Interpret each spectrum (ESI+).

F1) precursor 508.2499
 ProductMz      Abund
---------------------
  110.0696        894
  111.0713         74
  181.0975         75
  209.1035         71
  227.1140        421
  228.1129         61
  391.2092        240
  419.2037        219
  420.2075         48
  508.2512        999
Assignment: Ion C22H34N7O7+, likely [M+H]+ of C22H33N7O7; structure open. Retention 3.5 min.
Possible structures for C22H33N7O7 [M+H]+ (probability): 0.21 CCC(C)C(NC(=O)CNC(=O)C1CCC(=O)N1)C(=O)NC(Cc1cnc[nH]1)C(=O)NC(C)C(=O)O (in silico); 0.79 none of these

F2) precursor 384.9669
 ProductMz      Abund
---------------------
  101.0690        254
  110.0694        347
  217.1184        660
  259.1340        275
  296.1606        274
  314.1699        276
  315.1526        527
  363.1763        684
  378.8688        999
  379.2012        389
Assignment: Fragments with one fitting formula: 101.0690 C4H9N2O+. Retention 3.5 min.

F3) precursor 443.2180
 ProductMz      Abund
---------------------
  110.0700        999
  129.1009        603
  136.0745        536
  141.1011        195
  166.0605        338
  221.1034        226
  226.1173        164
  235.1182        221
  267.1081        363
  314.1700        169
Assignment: Not annotated. Retention 3.6 min.

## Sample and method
Sample origin: Xenorhabdus
Acquired on: impact
Preparation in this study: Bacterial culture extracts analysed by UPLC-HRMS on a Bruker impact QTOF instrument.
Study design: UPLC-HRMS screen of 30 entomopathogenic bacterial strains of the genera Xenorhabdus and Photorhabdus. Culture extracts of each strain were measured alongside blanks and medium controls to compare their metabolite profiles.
Title: Xenorhabdus Photorhabdus GoetheUni
Repository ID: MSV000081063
